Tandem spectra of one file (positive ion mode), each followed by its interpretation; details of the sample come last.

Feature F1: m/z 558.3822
121.0641(24) [C8H9O+]
201.0213(13) [C8H9O4S+]
541.3598(7)
558.3801(100) [C30H56NO6S+ (precursor)]
-> Ion formula probably C30H56NO6S+. Eluted at 4.5 min.

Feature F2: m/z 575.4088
121.0644(13) [C8H9O+]
149.0238(4) [C8H5O3+]
201.0223(10) [C8H9O4S+]
279.1596(5) [C16H23O4+]
280.1624(6)
541.3562(6)
558.3792(100) [C30H56NO6S+]
-> Ion formula probably C30H59N2O6S+. Another ion of the same compound would help confirm this. Eluted at 4.5 min.

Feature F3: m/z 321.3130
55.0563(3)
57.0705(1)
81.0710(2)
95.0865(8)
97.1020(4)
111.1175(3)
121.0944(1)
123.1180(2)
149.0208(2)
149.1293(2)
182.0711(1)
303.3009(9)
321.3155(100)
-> The ion is C22H41O+. A better scan would help confirm this. Eluted at 4.5 min.

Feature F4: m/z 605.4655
208.2049(8) [C14H26N+]
280.2614(6) [C18H34NO+]
442.3174(3)
446.4355(32) [C30H56NO+]
464.4439(85) [C30H58NO2+]
544.4108(7) [C30H59NO5P+]
587.4536(12) [C32H64N2O5P+]
605.4628(100) [C32H66N2O6P+ (precursor)]
-> Tentatively the lipid PE-Cer 30:1;O2 (C32H65N2O6P, [M+H]+). Eluted at 4.6 min.

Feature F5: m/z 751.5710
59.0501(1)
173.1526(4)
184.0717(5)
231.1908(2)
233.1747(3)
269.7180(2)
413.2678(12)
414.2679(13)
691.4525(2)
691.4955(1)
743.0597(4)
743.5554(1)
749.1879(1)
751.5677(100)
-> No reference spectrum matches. No confident formula. Eluted at 4.6 min.

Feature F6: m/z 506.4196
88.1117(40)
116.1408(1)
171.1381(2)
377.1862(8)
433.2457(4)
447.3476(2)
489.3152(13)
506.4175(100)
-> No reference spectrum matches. No confident formula. By mass alone: 171.1381 C10H19O2+, 88.1117 C5H14N+. Eluted at 4.6 min.

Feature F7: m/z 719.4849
184.0756(6)
237.2209(3)
250.2128(3)
301.1393(20) [C11H26O7P+]
311.2549(4)
328.3123(5)
441.2979(80) [C21H46O7P+]
547.4706(100) [C35H63O4+]
560.5021(32)
578.5197(12)
604.5438(3)
630.5681(3)
684.5370(3)
701.5164(29)
-> Ion C38H72O10P+, likely [M+H]+ of C38H71O10P; structure open. Likely class: Glycerophospholipids. Eluted at 4.7 min.

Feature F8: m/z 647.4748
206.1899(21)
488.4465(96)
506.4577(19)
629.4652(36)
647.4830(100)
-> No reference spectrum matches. Ranked ion formulas (unconfirmed): C34H68N2O7P+, score 0.48; C36H63N4O6+, score 0.42. Precursor loses H2O to 629.4652. Eluted at 4.8 min.

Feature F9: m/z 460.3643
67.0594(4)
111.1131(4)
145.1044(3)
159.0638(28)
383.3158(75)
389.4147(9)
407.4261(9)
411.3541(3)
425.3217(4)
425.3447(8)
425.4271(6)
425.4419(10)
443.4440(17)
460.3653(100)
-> The ion is C25H50NO6+. A better scan would help confirm this. Eluted at 4.8 min.

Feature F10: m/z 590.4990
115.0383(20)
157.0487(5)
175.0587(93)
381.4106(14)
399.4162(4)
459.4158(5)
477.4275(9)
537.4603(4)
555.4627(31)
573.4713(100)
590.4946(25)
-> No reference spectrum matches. No confident formula. Precursor loses NH3 to 573.4713, H2O + NH3 to 555.4627. By mass alone: 115.0383 C5H7O3+. Eluted at 4.8 min.

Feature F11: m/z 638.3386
301.1307(4)
453.1278(4)
509.1899(7)
565.2430(23)
582.2446(7)
585.4614(3)
603.4542(7)
603.4854(6)
603.5166(4)
603.5496(3)
621.3068(100) [C33H51O7P2+]
621.4774(4)
638.3444(19)
-> Ion formula probably C33H54NO7P2+. Another ion of the same compound would help confirm this. Eluted at 4.8 min.

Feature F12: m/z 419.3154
57.0716(5)
71.0870(11)
85.1020(8) [C6H13+]
127.1474(11) [C9H19+]
149.0226(60) [C8H5O3+]
167.0336(4) [C8H7O4+]
275.1642(20) [C17H23O3+]
293.1757(10) [C17H25O4+]
419.3144(100) [C26H43O4+ (precursor)]
-> [M+H]+ of C26H42O4; probably Diisononyl phthalate, CC(C)CCCCCCOC(=O)c1ccccc1C(=O)OCCCCCCC(C)C or a near isomer. Likely class: Benzene and substituted derivatives. Eluted at 4.8 min.
Ranked candidates for C26H42O4 [M+H]+: Diisononyl phthalate, CC(C)CCCCCCOC(=O)c1ccccc1C(=O)OCCCCCCC(C)C, p=76% | Bis(3,5,5-trimethylhexyl) phthalate, CC(CCOC(=O)c1ccccc1C(=O)OCCC(C)CC(C)(C)C)CC(C)(C)C, p=8% | other, p=16%

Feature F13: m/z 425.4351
67.0564(7)
69.0708(4)
81.0694(6) [C6H9+]
83.0866(6)
95.0851(10) [C7H11+]
97.1017(6) [C7H13+]
109.1000(8)
111.1163(5) [C8H15+]
123.1153(6)
125.1358(4)
137.1311(5)
389.4130(27) [C28H53+]
407.4262(52) [C28H55O+]
425.4348(100) [C28H57O2+ (precursor)]
-> Ion C28H57O2+, likely [M+H]+ of C28H56O2; structure open. A better scan would help confirm this. Eluted at 4.9 min.
Ranked candidates for C28H56O2 [M+H]+: octacosanoate, CCCCCCCCCCCCCCCCCCCCCCCCCCCC(=O)O, p=26% | other, p=74%

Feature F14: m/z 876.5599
599.5030(100) [C39H67O4+]
702.5051(4)
789.4402(3)
859.5290(19) [C45H80O13P+]
876.5615(24) [C45H83NO13P+ (precursor)]
-> Tentatively the lipid PI 36:4 (C45H79O13P, [M+NH4]+). Eluted at 5.0 min.

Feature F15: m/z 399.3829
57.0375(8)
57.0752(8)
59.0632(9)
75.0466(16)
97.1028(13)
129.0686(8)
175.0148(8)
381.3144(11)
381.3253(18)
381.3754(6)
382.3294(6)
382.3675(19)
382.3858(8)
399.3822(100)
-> The ion is C25H51O3+. A better scan would help confirm this. Eluted at 5.0 min.

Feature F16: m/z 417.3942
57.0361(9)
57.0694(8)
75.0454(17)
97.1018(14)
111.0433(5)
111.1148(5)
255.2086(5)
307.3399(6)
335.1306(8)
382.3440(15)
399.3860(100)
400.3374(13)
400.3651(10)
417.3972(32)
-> Ion C25H53O4+, likely [M+H]+ of C25H52O4; structure open. Eluted at 5.0 min.

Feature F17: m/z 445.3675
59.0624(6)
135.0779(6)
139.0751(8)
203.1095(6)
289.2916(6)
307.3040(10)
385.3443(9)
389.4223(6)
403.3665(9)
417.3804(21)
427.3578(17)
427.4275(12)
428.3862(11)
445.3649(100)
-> Ion formula probably C29H49O3+. Eluted at 5.0 min.

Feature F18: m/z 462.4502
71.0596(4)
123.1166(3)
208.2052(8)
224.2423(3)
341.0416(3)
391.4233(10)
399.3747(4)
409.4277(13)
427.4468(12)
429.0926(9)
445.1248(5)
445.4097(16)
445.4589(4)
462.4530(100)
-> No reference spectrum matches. No confident formula. By mass alone: 123.1166 C9H15+, 71.0596 C3H7N2+. Eluted at 5.0 min.

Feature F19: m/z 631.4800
206.1891(41) [C14H24N+]
308.2945(4)
472.4510(100) [C32H58NO+]
490.4600(43) [C32H60NO2+]
613.4716(63) [C34H66N2O5P+]
631.4803(89) [C34H68N2O6P+ (precursor)]
-> Likely the lipid PE-Cer 32:2;O2 (C34H67N2O6P, [M+H]+). Eluted at 5.0 min.

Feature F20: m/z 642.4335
105.0682(6)
385.2865(6)
505.3676(5) [C34H49O3+]
507.4167(8) [C35H55O2+]
589.4844(5)
607.4816(8)
625.4077(100) [C38H57O7+]
642.4398(63) [C38H60NO7+ (precursor)]
-> Ion formula probably C38H60NO7+. Eluted at 5.0 min.
Ranked candidates for C38H56O7 [M+NH4]+: CCCCCCCCCCCCCCCC(=O)OCC(O)C1OC(c2ccc(C)cc2)OC2COC(c3ccc(C)cc3)OC21 (in silico), p=10% | other, p=90%

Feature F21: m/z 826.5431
549.4867(100) [C35H65O4+]
809.5191(17) [C41H78O13P+]
826.5438(19) [C41H81NO13P+ (precursor)]
-> Ion C41H81NO13P+, likely [M+NH4]+ of C41H77O13P; structure open. Likely class: Glycerophospholipids. Eluted at 5.0 min.

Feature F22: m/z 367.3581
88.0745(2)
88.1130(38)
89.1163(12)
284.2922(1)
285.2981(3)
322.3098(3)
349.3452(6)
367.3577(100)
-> Ion formula probably C24H47O2+. Eluted at 5.0 min.

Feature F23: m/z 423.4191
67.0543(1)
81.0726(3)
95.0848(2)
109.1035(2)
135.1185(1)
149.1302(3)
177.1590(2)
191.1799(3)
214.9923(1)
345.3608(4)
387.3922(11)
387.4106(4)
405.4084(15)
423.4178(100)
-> Tentatively the lipid FA 28:1 (C28H54O2, [M+H]+). Eluted at 5.1 min.

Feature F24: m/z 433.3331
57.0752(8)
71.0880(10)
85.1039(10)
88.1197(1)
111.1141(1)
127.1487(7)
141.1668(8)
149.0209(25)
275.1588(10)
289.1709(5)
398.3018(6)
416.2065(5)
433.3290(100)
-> Ion formula probably C27H45O4+. The call may need more than this one scan. Eluted at 5.1 min.

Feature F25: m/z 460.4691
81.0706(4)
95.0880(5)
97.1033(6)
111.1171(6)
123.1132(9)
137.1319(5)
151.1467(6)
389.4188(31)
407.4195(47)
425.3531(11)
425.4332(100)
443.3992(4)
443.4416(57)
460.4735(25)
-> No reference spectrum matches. No confident formula. Precursor loses NH3 to 443.4416, H2O + NH3 to 425.4332. By mass alone: 137.1319 C10H17+, 111.1171 C8H15+. Eluted at 5.1 min.

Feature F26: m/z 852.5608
575.5020(100) [C37H67O4+]
835.5336(17) [C43H80O13P+]
852.5596(14) [C43H83NO13P+ (precursor)]
-> Ion C43H83NO13P+, likely [M+NH4]+ of C43H79O13P; structure open. Likely class: Glycerophospholipids. Eluted at 5.2 min.

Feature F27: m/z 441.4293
81.0714(4)
83.0873(3)
129.0505(6)
239.2353(4) [C16H31O+]
291.3111(4)
305.3137(4)
387.3952(10)
405.4190(19)
423.4208(100) [C28H55O2+]
441.4305(32) [C28H57O3+ (precursor)]
-> Ion formula probably C28H57O3+. A better scan would help confirm this. Eluted at 5.2 min.

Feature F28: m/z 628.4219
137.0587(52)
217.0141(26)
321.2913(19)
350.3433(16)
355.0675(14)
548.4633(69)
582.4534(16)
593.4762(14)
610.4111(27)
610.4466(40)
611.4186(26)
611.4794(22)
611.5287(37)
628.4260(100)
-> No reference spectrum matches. No confident formula. Precursor loses H2O to 610.4111, SO3 to 548.4633. Eluted at 5.2 min.

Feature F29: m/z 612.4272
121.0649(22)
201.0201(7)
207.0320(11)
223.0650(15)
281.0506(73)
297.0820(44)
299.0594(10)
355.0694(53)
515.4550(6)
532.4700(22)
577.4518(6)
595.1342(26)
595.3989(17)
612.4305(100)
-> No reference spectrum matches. No confident formula. Precursor loses NH3 to 595.3989, SO3 to 532.4700. By mass alone: 121.0649 C8H9O+. Eluted at 5.2 min.

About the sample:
Source: Aedes albopictus
Time: 11 days post-oviposition
Method: QTOF positive mode
Material: eggs
Treatment: short day photoperiod (8h light:16h dark), diapause
Project: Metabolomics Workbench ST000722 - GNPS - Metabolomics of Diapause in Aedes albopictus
